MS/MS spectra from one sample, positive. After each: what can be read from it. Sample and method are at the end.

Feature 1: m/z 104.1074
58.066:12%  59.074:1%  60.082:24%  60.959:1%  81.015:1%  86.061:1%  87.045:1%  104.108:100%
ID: Tentatively Choline, C[N+](C)(C)CCO or a related isomer (C5H14NO, [M]+). Likely class: Organonitrogen compounds. Confidence 0.62. It comes off at 36 s.
Candidates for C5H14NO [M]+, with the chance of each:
  Choline, C[N+](C)(C)CCO 47%
  other 53%
Fragment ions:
  m/z 104.108 precursor
  m/z 60.082 C3H10N+ loss of C2H4O
  m/z 58.066 C3H8N+ loss of C2H6O

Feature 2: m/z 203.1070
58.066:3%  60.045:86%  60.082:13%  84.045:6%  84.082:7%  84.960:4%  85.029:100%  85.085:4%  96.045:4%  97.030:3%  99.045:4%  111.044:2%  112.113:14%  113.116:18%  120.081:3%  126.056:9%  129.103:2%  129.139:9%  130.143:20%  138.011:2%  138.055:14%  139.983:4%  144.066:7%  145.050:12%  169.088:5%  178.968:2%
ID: Low-mass fragments fit 129.139 C7H17N2+, 112.113 C7H14N+, 85.029 C4H5O2+, 84.082 C5H10N+, 60.082 C3H10N+. It comes off at 122 s.

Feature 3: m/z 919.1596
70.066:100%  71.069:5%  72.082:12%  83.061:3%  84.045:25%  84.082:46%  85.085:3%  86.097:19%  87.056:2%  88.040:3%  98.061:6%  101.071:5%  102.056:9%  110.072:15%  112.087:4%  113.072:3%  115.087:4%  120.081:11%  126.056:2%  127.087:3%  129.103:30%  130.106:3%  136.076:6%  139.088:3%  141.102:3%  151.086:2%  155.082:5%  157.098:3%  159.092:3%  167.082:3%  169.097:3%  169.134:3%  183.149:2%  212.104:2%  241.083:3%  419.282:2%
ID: Low-mass fragments fit 155.082 C7H11N2O2+, 136.076 C8H10NO+, 129.103 C6H13N2O+, 120.081 C8H10N+, 110.072 C5H8N3+, 102.056 C4H8NO2+, 101.071 C4H9N2O+, 98.061 C5H8NO+, 86.097 C5H12N+, 84.082 C5H10N+, 84.045 C4H6NO+, 72.082 C4H10N+, 70.066 C4H8N+. It comes off at 135 s.

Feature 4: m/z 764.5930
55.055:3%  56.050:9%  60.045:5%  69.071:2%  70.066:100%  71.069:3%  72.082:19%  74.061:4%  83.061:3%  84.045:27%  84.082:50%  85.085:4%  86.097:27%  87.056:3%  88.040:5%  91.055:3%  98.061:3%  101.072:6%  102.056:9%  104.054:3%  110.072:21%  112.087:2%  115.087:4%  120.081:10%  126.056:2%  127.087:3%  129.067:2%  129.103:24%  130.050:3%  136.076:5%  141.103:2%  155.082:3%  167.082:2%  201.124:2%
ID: Low-mass fragments fit 129.103 C6H13N2O+, 120.081 C8H10N+, 110.072 C5H8N3+, 102.056 C4H8NO2+, 101.072 C4H9N2O+, 86.097 C5H12N+, 84.082 C5H10N+, 84.045 C4H6NO+, 72.082 C4H10N+, 70.066 C4H8N+, 60.045 C2H6NO+, 56.050 C3H6N+. It comes off at 136 s.

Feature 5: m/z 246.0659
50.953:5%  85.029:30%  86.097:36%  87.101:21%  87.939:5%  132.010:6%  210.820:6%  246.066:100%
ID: Low-mass fragments fit 86.097 C5H12N+, 85.029 C4H5O2+. It comes off at 136 s.

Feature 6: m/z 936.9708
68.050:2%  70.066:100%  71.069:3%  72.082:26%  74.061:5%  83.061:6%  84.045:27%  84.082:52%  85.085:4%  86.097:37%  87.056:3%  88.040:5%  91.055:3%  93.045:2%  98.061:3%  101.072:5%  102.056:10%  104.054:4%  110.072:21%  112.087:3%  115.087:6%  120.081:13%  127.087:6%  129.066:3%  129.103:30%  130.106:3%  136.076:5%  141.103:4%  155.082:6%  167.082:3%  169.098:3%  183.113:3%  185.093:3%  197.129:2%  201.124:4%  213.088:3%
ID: Low-mass fragments fit 136.076 C8H10NO+, 129.103 C6H13N2O+, 120.081 C8H10N+, 115.087 C5H11N2O+, 110.072 C5H8N3+, 102.056 C4H8NO2+, 101.072 C4H9N2O+, 86.097 C5H12N+, 84.082 C5H10N+, 84.045 C4H6NO+, 83.061 C4H7N2+, 74.061 C3H8NO+, 72.082 C4H10N+, 70.066 C4H8N+. It comes off at 142 s.

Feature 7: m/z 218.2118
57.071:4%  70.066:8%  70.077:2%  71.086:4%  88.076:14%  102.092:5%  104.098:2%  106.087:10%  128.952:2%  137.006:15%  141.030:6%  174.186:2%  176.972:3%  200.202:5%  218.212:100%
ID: Likely formula C12H27NO2 ([M+H]+, ion C12H28NO2+). Confidence 0.84. It comes off at 147 s.
Fragment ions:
  m/z 218.212 precursor
  m/z 200.202 C12H26NO+ loss of H2O
  m/z 174.186 C10H24NO+ loss of C2H4O
  m/z 106.087 C4H12NO2+
  m/z 102.092 C5H12NO+
  m/z 88.076 C4H10NO+
  m/z 71.086 C5H11+
  m/z 70.066 C4H8N+
  m/z 57.071 C4H9+

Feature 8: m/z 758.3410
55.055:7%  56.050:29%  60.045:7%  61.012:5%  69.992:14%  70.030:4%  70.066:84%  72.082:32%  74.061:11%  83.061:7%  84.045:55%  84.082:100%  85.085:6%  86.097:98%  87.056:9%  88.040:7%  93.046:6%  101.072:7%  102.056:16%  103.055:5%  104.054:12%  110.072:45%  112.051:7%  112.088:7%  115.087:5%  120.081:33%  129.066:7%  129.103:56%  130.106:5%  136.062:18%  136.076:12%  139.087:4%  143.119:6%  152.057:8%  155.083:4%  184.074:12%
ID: Ranked ion formulas (unconfirmed): C41H52N5O5S2+ (100% of fragment height). Low-mass fragments fit 143.119 C7H15N2O+, 136.076 C8H10NO+, 136.062 C5H6N5+, 129.103 C6H13N2O+, 120.081 C8H10N+, 112.088 C5H10N3+, 112.051 C4H6N3O+, 110.072 C5H8N3+, 103.055 C8H7+, 102.056 C4H8NO2+, 101.072 C4H9N2O+, 93.046 C5H5N2+, 88.040 C3H6NO2+, 87.056 C3H7N2O+, 86.097 C5H12N+, 84.082 C5H10N+, 84.045 C4H6NO+, 83.061 C4H7N2+, 74.061 C3H8NO+, 72.082 C4H10N+, 70.066 C4H8N+, 60.045 C2H6NO+, 56.050 C3H6N+, 55.055 C4H7+. It comes off at 148 s.

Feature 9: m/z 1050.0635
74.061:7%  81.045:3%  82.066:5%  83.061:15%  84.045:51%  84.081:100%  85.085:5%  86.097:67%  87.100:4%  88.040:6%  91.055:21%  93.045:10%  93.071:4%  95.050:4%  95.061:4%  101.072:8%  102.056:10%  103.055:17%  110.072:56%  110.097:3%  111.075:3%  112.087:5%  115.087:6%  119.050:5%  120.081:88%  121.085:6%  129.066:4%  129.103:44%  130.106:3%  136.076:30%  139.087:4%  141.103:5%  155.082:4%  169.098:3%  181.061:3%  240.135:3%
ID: Low-mass fragments fit 129.103 C6H13N2O+, 120.081 C8H10N+, 115.087 C5H11N2O+, 112.087 C5H10N3+, 110.072 C5H8N3+, 103.055 C8H7+, 102.056 C4H8NO2+, 101.072 C4H9N2O+, 93.045 C5H5N2+, 91.055 C7H7+, 88.040 C3H6NO2+, 86.097 C5H12N+, 84.081 C5H10N+, 84.045 C4H6NO+, 83.061 C4H7N2+, 74.061 C3H8NO+. It comes off at 148 s.

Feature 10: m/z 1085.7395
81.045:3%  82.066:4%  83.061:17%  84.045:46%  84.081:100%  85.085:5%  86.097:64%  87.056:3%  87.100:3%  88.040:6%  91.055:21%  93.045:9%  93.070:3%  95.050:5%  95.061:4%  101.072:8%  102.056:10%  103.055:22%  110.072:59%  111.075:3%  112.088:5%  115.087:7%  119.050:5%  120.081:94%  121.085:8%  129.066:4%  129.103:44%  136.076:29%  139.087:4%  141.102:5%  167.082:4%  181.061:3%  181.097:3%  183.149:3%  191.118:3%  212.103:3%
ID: Low-mass fragments fit 136.076 C8H10NO+, 120.081 C8H10N+, 115.087 C5H11N2O+, 110.072 C5H8N3+, 103.055 C8H7+, 102.056 C4H8NO2+, 101.072 C4H9N2O+, 93.045 C5H5N2+, 91.055 C7H7+, 88.040 C3H6NO2+, 86.097 C5H12N+, 84.081 C5H10N+, 84.045 C4H6NO+, 83.061 C4H7N2+. It comes off at 148 s.

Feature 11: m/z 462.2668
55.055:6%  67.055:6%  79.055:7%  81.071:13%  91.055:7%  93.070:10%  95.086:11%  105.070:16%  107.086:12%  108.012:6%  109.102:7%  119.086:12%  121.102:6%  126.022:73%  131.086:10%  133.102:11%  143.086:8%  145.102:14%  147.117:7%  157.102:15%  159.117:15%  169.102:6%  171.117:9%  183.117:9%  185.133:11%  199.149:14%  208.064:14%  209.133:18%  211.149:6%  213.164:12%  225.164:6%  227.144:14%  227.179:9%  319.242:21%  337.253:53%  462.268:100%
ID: Ion formula probably C26H40NO4S+. Confidence 0.64. It comes off at 154 s.
Fragment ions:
  m/z 462.268 precursor
  m/z 227.144 C16H19O+
  m/z 225.164 C17H21+
  m/z 213.164 C16H21+
  m/z 211.149 C16H19+
  m/z 209.133 C16H17+
  m/z 208.064 C7H14NO4S+
  m/z 199.149 C15H19+
  m/z 185.133 C14H17+
  m/z 183.117 C14H15+
  m/z 171.117 C13H15+
  m/z 169.102 C13H13+
  m/z 159.117 C12H15+
  m/z 157.102 C12H13+
  m/z 147.117 C11H15+
  m/z 145.102 C11H13+
  m/z 143.086 C11H11+
  m/z 133.102 C10H13+
  m/z 131.086 C10H11+
  m/z 126.022 C2H8NO3S+
  m/z 121.102 C9H13+
  m/z 119.086 C9H11+
  m/z 109.102 C8H13+
  m/z 108.012 C2H6NO2S+
  m/z 107.086 C8H11+
  m/z 105.070 C8H9+
  m/z 95.086 C7H11+
  m/z 93.070 C7H9+
  m/z 91.055 C7H7+
  m/z 81.071 C6H9+
  m/z 79.055 C6H7+
  m/z 67.055 C5H7+
  m/z 55.055 C4H7+

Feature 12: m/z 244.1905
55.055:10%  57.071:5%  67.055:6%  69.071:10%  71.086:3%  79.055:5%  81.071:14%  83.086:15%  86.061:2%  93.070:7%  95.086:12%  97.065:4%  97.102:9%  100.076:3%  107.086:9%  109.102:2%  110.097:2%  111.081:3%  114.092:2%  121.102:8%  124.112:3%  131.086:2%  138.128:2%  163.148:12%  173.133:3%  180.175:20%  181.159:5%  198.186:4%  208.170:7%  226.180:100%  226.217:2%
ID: Likely formula C13H25NO3 ([M+H]+, ion C13H26NO3+). It comes off at 156 s.

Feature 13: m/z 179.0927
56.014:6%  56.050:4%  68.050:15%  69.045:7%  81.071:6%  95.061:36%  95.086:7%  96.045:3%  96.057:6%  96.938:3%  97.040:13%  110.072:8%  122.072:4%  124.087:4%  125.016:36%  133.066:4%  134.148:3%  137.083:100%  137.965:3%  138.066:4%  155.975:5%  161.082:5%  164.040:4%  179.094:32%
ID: Likely formula C8H10N4O ([M+H]+, ion C8H11N4O+). Likely class: Azoles. Confidence 0.88. It comes off at 228 s.
Candidates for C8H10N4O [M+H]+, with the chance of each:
  5-methyl-3-[(4-methylpyrazol-1-yl)methyl]-1,2,4-oxadiazole, Cc1cnn(Cc2noc(C)n2)c1 11%
  5-methyl-3-[(5-methylpyrazol-1-yl)methyl]-1,2,4-oxadiazole, Cc1nc(Cn2nccc2C)no1 5%
  5-methyl-3-[(3-methylpyrazol-1-yl)methyl]-1,2,4-oxadiazole, Cc1ccn(Cc2noc(C)n2)n1 4%
  other 80%
Fragment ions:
  m/z 179.094 precursor
  m/z 137.083 C6H9N4+ loss of C2H2O
  m/z 124.087 C6H10N3+ loss of C2HNO
  m/z 110.072 C5H8N3+ loss of C3H3NO
  m/z 97.040 C4H5N2O+ loss of C4H6N2
  m/z 96.057 C4H6N3+ loss of C4H5NO
  m/z 95.061 C5H7N2+ loss of C3H4N2O
  m/z 81.071 C6H9+ loss of C2H2N4O
  m/z 69.045 C3H5N2+
  m/z 68.050 C4H6N+
  m/z 56.014 C2H2NO+

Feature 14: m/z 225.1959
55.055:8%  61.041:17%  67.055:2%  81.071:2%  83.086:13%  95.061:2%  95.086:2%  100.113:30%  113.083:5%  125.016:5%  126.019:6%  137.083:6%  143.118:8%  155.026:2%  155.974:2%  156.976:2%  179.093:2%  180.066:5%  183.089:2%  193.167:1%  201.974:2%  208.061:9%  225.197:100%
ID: Likely Dicyclohexylurea, O=C(NC1CCCCC1)NC1CCCCC1 or a close isomer (C13H24N2O, [M+H]+). Likely class: Organic carbonic acids and derivatives. Confidence 0.84. It comes off at 244 s.
Candidates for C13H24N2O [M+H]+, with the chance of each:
  Dicyclohexylurea, O=C(NC1CCCCC1)NC1CCCCC1 44%
  other 56%
Fragment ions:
  m/z 225.197 precursor
  m/z 143.118 C7H15N2O+ loss of C6H10
  m/z 100.113 C6H14N+
  m/z 95.086 C7H11+
  m/z 95.061 C5H7N2+
  m/z 83.086 C6H11+
  m/z 81.071 C6H9+
  m/z 67.055 C5H7+
  m/z 55.055 C4H7+

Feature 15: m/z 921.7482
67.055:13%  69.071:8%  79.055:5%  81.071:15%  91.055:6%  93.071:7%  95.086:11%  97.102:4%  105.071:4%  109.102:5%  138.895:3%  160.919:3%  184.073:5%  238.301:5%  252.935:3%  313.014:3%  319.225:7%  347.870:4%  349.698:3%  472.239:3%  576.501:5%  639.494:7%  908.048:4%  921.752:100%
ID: Low-mass fragments fit 109.102 C8H13+, 105.071 C8H9+, 97.102 C7H13+, 95.086 C7H11+, 93.071 C7H9+, 91.055 C7H7+, 81.071 C6H9+, 79.055 C6H7+, 69.071 C5H9+, 67.055 C5H7+. It comes off at 321 s.

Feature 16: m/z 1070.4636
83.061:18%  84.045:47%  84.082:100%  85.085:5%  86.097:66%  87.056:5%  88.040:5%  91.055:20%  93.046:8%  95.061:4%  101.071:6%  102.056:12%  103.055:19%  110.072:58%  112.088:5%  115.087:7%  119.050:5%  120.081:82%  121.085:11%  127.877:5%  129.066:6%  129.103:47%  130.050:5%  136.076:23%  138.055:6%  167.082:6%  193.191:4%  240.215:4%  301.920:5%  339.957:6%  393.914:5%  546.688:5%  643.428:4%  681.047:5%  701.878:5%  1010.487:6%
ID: Low-mass fragments fit 129.103 C6H13N2O+, 129.066 C5H9N2O2+, 120.081 C8H10N+, 115.087 C5H11N2O+, 110.072 C5H8N3+, 103.055 C8H7+, 102.056 C4H8NO2+, 101.071 C4H9N2O+, 93.046 C5H5N2+, 91.055 C7H7+, 87.056 C3H7N2O+, 86.097 C5H12N+, 84.082 C5H10N+, 84.045 C4H6NO+, 83.061 C4H7N2+. It comes off at 360 s.

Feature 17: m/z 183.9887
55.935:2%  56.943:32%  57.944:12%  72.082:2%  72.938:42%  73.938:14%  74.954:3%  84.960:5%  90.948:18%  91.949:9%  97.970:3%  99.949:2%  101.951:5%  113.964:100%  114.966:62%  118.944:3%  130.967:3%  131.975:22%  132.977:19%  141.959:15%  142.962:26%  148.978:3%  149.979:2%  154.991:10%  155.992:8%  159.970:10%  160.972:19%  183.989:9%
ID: Likely inorganic or metal-containing ion. Confidence 0.80. It comes off at 368 s.

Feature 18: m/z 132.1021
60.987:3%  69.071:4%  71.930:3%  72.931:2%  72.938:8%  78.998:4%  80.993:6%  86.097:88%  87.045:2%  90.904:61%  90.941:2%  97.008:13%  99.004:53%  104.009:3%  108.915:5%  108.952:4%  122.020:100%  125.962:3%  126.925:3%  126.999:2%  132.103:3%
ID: Ion formula C6H14NO2+; adduct and structure open. A better scan would help confirm this. Some main peaks are unassigned, so the spectrum may be mixed. It comes off at 450 s.

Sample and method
Sample origin: Mus musculus
Acquired on: Q Exactive Plus
Method: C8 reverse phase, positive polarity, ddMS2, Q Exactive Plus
Health: influenza
Latitude and longitude as deposited: 35.19 N, 97.44 W
Treatment: influenza A virus infection
Extract: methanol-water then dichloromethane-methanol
Material: lung tissue
Study: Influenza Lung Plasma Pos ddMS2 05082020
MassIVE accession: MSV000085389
